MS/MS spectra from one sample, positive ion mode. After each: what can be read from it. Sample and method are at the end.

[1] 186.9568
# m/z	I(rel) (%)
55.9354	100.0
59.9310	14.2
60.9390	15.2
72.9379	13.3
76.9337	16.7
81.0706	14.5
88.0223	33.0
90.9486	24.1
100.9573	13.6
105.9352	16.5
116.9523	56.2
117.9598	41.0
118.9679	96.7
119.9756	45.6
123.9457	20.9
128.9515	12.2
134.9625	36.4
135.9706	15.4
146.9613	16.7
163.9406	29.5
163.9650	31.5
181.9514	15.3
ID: Reads as inorganic or metal-containing ion. RT = 2.5 min

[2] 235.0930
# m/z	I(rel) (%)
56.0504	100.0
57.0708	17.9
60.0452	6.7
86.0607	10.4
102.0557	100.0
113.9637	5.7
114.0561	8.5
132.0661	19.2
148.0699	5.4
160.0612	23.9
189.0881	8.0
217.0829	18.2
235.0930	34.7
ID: [M+H]+ of C8H14N2O6; best candidate, uncertain: Ethylenediaminetriacetic acid, O=C(O)CNCCN(CC(=O)O)CC(=O)O. Class: Carboxylic acids and derivatives. RT = 2.5 min.
Possible structures for C8H14N2O6 [M+H]+ (probability): 0.69 Ethylenediaminetriacetic acid, O=C(O)CNCCN(CC(=O)O)CC(=O)O | 0.31 none of these
Peak assignments: 56.0504: C3H6N+ | 57.0708: C4H9+ | 60.0452: C2H6NO+ | 86.0607: C4H8NO+ | 102.0557: C4H8NO2+ | 114.0561: C5H8NO2+ | 132.0661: C5H10NO3+ | 160.0612: C6H10NO4+ | 189.0881: C7H13N2O4+ | 217.0829: C8H13N2O5+ | 235.0930: C8H15N2O6+ (precursor)

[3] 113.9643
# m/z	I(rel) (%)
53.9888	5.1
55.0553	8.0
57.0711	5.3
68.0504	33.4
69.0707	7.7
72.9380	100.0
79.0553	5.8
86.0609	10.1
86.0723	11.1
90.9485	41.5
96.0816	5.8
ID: Likely iron adduct ion: FeC2H4NO+. RT = 2.5 min

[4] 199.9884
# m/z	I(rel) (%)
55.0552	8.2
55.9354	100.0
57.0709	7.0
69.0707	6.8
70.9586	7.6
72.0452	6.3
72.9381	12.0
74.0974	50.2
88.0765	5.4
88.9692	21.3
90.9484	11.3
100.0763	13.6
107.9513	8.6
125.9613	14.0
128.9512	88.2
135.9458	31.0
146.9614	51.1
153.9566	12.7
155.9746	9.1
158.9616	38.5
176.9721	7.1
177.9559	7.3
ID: Reads as inorganic or metal-containing ion. RT = 2.5 min

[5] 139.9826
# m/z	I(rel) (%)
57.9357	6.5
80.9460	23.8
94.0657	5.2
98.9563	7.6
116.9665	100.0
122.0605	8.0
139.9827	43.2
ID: Reads as inorganic or metal-containing ion. RT = 2.5 min

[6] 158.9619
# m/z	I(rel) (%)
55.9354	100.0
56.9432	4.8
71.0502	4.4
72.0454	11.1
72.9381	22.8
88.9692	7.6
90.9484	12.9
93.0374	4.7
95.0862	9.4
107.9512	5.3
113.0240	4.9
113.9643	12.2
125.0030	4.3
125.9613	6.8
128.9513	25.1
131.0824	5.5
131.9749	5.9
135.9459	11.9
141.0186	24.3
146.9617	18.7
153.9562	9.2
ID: Likely iron adduct ion: FeC3H5NO3+. RT = 2.5 min

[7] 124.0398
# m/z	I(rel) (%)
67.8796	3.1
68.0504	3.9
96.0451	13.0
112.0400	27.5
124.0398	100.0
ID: Best ion formula, uncertain: C6H6NO2+. RT = 2.5 min.
Peak assignments: 68.0504: C4H6N+ | 96.0451: C5H6NO+ | 124.0398: C6H6NO2+ (precursor)

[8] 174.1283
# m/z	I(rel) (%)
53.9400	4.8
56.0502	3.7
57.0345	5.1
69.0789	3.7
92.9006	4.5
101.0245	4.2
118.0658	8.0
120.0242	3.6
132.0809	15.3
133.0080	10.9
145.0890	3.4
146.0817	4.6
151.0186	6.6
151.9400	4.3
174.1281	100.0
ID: Ion formula C12H16N+; adduct and structure open. RT = 2.5 min

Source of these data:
Organism or sample type: Mus musculus domesticus
Acquired on: Q Exactive
Run details: material: serum
Dataset: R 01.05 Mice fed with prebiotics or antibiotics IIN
